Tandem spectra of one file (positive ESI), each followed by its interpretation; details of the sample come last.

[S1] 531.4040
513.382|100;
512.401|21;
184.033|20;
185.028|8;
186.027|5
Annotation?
Ion formula probably C33H55O5+. This scan alone may not settle the call. Much of the strong signal is not assigned to this ion. Observed at 7.8 min.

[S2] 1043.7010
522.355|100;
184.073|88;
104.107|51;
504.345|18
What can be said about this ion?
Composition C52H105N2O14P2+; not identified further. Class: Glycerophospholipids. Observed at 7.8 min.
Assigned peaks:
  104.107 C5H14NO+
  184.073 C5H15NO4P+

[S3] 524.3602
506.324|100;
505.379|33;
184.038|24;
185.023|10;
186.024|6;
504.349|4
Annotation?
Ion formula probably C26H53NO7P+. The selected precursor is its M+2 isotope peak. Observed at 7.8 min.

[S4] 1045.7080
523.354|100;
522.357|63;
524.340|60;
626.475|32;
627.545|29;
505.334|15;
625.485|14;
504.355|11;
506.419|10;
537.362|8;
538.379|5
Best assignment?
Ion formula probably C52H105N2O14P2+. The selected precursor is its M+2 isotope peak. Observed at 7.9 min.

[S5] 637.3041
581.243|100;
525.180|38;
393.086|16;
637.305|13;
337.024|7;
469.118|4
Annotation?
Ion formula probably C33H51O8P2+. This ion alone may not settle the call. Observed at 7.9 min.
Assigned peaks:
  337.024 C11H15O8P2+
  393.086 C15H23O8P2+
  469.118 C21H27O8P2+
  525.180 C25H35O8P2+
  581.243 C29H43O8P2+ (loss of C4H8)
  637.305 precursor

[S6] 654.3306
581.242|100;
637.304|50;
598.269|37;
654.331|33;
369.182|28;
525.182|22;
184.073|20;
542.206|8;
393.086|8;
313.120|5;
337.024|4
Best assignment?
Ion formula probably C33H54NO8P2+. This scan alone may not settle the call. Observed at 8.0 min.
Assigned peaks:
  184.073 C5H15NO4P+
  313.120 C15H22O5P+
  337.024 C11H15O8P2+
  369.182 C19H30O5P+
  393.086 C15H23O8P2+
  542.206 C25H38NO8P2+
  581.242 C29H43O8P2+ (loss of C4H11N)
  598.269 C29H46NO8P2+ (loss of C4H8)
  637.304 C33H51O8P2+ (loss of NH3)
  654.331 precursor

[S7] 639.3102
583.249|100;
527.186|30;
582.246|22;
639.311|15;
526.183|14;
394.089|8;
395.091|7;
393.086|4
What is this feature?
Precursor loses C4H8 to 583.249. Ranked ion formulas (unconfirmed): C31H47N2O12+ 0.15. Observed at 8.0 min.

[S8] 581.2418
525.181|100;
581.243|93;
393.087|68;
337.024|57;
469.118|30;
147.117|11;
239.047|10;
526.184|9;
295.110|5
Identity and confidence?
Precursor loses C4H8 to 525.181. Small ions: 147.117 C11H15+. Observed at 8.0 min.

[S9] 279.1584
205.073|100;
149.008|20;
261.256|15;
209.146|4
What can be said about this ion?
Composition C16H23O4+; not identified further. This scan alone may not settle the call. Much of the strong signal is not assigned to this ion. Observed at 8.2 min.

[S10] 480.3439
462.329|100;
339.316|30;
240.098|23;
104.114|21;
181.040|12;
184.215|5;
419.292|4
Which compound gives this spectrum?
Ion formula probably C24H51NO6P+. This scan alone may not settle the call. Observed at 8.2 min.

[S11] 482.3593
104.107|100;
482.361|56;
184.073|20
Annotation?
Probably LPC O-16:0, C24H52NO6P, as [M+H]+. Observed at 8.3 min.
Assigned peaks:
  104.107 C5H14NO+
  184.073 C5H15NO4P+
  482.361 precursor

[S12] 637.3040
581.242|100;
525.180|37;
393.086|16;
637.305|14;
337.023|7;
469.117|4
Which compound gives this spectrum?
Precursor loses C4H8 to 581.242. Ranked ion formulas (unconfirmed): C29H49O15+ 0.68. If right, neutral C29H48O15, [M+H]+. Under C29H49O15+: fragment formulas: 581.242 C25H41O15+, 525.180 C21H33O15+, 469.117 C17H25O15+, 393.086 C11H21O15+, 337.023 C7H13O15+. Observed at 8.4 min.

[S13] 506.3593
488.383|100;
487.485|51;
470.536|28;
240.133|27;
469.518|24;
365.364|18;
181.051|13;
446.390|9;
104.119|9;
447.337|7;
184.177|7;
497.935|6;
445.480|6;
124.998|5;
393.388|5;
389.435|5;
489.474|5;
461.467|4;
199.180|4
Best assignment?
Composition C26H53NO6P+; not identified further. This scan alone may not settle the call. Much of the strong signal is not assigned to this ion. Observed at 8.5 min.

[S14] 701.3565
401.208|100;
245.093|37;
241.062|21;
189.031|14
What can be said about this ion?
Ion formula probably C35H59O10P2+. Observed at 8.6 min.
Assigned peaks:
  189.031 C7H10O4P+
  241.062 C11H14O4P+
  245.093 C11H18O4P+
  401.208 C20H34O6P+

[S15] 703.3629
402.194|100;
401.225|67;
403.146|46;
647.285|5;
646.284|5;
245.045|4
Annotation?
Ion formula probably C35H59O10P2+. The selected precursor is its M+2 isotope peak. Observed at 8.6 min.

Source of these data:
MS platform: LTQ Velos ETD
Study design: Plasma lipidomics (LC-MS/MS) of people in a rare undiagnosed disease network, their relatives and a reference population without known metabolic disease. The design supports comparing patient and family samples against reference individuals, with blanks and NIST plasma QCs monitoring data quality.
Run type: pooled QC
Method: LC-MS/MS lipidomics positive mode
Data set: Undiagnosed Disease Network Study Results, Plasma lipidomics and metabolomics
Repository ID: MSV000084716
